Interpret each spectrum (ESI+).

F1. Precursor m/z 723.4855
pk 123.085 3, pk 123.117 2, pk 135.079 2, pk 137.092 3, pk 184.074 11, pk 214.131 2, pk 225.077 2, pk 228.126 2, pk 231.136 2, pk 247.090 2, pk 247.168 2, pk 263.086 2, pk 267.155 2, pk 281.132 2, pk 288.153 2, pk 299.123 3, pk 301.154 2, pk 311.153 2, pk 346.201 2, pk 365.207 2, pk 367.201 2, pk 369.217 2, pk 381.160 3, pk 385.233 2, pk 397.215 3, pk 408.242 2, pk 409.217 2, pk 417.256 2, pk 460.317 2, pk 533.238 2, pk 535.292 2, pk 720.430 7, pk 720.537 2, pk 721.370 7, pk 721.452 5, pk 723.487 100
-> By mass alone: 123.117 C9H15+. RT = 307 s

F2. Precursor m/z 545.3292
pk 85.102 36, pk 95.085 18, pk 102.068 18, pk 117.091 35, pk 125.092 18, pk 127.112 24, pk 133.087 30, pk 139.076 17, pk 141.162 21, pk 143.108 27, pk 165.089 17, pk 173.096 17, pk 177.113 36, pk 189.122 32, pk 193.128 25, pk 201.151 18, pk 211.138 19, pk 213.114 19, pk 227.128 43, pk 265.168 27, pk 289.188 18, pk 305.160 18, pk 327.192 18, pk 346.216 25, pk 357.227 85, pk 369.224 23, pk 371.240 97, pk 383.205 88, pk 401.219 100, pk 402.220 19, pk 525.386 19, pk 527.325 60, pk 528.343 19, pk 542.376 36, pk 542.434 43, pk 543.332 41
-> Best ion formula, uncertain: C28H49O10+. A better scan would help confirm this. RT = 359 s

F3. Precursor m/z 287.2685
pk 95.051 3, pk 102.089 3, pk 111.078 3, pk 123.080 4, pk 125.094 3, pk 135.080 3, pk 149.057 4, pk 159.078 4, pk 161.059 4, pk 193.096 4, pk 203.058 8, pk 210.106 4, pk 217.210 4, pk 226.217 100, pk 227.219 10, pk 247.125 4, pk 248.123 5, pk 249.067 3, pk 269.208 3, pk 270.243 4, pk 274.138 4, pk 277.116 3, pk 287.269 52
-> C16H35N2O2+; most likely C16H34N2O2 as [M+H]+. No structure assigned. RT = 265 s.
Peak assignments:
m/z 226.217 C14H28NO+ (C2H7NO lost)
m/z 270.243 C16H32NO2+ (NH3 lost)
m/z 287.269 precursor

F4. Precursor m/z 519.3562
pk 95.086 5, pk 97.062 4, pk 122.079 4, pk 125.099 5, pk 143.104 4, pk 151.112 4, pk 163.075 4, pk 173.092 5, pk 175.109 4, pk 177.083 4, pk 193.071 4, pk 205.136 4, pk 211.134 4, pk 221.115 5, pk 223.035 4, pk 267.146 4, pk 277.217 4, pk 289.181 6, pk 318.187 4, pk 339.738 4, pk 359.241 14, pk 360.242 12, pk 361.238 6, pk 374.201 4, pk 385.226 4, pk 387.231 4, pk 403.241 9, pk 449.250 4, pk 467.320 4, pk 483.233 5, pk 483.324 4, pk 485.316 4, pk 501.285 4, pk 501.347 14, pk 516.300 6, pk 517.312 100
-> Precursor loses H2O to 501.347. By mass alone: 95.086 C7H11+. RT = 287 s

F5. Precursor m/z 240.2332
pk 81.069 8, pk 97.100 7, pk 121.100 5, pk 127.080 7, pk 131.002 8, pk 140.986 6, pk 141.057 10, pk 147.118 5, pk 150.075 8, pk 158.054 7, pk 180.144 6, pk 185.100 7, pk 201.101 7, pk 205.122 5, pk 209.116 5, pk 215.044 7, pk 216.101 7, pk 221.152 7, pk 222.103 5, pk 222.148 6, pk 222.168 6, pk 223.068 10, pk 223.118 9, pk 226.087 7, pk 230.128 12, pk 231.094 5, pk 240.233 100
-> Best ion formula, uncertain: C15H30NO+. May be an in-source fragment. RT = 275 s

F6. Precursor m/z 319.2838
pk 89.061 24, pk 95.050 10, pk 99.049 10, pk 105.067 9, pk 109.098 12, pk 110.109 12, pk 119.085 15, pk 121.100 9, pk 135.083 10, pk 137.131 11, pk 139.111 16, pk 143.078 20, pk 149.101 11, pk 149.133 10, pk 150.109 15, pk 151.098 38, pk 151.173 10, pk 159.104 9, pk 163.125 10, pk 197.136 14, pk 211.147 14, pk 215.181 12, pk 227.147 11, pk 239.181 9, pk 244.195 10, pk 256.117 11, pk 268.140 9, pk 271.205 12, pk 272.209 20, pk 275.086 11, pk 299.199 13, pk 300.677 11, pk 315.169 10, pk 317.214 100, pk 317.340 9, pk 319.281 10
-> Best ion formula, uncertain: C18H39O4+. A better scan would help confirm this. Much of the strong signal is not assigned to this ion. RT = 334 s

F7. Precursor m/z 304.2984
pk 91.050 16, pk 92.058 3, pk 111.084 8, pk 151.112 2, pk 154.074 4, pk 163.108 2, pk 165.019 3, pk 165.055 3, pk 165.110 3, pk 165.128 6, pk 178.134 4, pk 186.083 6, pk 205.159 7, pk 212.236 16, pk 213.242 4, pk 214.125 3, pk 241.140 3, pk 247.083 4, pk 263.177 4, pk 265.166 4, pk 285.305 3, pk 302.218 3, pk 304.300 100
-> Ion formula C21H38N+; adduct and structure open. A better scan would help confirm this. RT = 346 s

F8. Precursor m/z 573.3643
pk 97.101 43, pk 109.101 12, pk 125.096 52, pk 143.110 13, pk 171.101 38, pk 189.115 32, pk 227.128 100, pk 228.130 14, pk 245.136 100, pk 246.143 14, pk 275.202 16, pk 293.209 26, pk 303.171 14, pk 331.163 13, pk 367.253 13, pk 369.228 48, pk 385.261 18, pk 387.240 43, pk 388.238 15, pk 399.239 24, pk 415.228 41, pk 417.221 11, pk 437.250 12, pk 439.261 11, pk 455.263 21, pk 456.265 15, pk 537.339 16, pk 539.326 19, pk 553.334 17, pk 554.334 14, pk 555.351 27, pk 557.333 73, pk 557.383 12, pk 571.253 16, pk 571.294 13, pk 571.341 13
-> Best ion formula, uncertain: C30H53O10+. A better scan would help confirm this. RT = 297 s

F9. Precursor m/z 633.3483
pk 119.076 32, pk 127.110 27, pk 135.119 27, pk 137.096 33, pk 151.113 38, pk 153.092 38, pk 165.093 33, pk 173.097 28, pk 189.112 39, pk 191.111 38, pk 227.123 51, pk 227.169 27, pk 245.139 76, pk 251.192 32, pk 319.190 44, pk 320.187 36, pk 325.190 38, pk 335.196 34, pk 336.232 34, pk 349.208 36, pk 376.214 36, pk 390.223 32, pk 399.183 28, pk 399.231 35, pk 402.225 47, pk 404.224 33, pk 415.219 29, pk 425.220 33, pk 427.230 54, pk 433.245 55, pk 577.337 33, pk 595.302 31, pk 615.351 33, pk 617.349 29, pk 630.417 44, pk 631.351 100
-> By mass alone: 153.092 C9H13O2+, 151.113 C10H15O+, 137.096 C9H13O+. RT = 285 s

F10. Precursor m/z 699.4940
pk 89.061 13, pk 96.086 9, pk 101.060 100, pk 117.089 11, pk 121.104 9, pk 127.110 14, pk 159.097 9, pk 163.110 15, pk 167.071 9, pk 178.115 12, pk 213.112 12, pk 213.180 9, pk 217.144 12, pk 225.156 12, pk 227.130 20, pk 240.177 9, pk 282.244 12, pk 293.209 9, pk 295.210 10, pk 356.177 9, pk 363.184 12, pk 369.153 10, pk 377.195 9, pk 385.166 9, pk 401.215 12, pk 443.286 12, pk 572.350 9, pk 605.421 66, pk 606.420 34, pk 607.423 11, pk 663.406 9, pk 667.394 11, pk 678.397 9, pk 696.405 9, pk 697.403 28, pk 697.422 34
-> By mass alone: 167.071 C9H11O3+, 101.060 C5H9O2+. RT = 349 s

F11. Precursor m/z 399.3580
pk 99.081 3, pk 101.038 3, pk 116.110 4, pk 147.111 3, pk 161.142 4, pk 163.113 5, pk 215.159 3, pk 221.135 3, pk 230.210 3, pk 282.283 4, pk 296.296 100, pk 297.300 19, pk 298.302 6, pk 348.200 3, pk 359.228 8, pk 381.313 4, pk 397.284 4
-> C23H47N2O3+; most likely C23H46N2O3 as [M+H]+. No structure assigned. Class: Carboxylic acids and derivatives. RT = 352 s.
Structure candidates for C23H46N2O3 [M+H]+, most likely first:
47% pendecamaine, CCCCCCCCCCCCCCCC(=O)NCCC[N+](C)(C)CC(=O)[O-]
53% not listed
Peak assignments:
m/z 296.296 C19H38NO+

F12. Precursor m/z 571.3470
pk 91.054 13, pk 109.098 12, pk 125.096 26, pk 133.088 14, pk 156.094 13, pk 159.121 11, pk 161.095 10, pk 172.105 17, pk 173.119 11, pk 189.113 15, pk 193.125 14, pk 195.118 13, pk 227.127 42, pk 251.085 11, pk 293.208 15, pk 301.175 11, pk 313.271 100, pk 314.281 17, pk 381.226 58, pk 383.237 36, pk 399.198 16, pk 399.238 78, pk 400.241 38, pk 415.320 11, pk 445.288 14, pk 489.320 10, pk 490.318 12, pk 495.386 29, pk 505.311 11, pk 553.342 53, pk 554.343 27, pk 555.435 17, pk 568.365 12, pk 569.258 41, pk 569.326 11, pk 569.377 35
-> Best ion formula, uncertain: C30H51O10+. RT = 347 s

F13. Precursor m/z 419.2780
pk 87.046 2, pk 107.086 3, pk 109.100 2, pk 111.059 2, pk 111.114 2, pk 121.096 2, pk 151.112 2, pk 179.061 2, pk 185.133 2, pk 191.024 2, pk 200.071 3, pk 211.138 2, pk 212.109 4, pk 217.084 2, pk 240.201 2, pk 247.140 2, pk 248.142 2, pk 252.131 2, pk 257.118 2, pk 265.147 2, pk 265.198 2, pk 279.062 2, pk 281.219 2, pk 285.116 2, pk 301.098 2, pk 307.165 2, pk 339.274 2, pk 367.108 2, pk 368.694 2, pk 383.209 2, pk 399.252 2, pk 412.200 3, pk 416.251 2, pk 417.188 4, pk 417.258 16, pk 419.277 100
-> By mass alone: 151.112 C10H15O+, 107.086 C8H11+. RT = 315 s

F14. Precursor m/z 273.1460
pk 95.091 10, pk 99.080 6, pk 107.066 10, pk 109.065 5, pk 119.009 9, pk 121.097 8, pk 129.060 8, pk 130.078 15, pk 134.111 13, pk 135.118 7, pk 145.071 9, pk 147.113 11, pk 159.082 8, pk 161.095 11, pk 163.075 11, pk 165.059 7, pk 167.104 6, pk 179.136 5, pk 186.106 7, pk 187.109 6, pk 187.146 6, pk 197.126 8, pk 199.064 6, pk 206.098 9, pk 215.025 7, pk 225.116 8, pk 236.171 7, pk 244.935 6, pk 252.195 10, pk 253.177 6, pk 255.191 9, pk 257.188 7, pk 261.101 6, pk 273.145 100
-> Best ion formula, uncertain: C15H22NaO3+. RT = 263 s

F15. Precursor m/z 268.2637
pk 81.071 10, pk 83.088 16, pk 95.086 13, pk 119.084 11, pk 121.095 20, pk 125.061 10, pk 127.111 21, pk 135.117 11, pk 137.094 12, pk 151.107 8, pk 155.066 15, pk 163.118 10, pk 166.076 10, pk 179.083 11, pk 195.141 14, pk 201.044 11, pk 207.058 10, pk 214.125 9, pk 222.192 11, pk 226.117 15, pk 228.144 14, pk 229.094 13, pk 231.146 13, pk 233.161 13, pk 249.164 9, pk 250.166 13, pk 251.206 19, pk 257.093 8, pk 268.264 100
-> Best ion formula, uncertain: C17H34NO+. RT = 312 s

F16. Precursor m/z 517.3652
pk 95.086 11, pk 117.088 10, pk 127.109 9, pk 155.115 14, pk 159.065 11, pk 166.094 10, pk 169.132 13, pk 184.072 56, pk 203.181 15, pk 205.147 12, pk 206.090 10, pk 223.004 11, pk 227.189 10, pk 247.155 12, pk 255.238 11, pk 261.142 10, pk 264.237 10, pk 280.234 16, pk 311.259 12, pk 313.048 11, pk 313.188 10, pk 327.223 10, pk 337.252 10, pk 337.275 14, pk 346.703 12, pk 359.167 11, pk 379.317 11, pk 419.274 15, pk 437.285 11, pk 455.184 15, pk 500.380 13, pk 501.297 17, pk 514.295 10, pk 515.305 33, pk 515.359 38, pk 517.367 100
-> By mass alone: 95.086 C7H11+. RT = 346 s
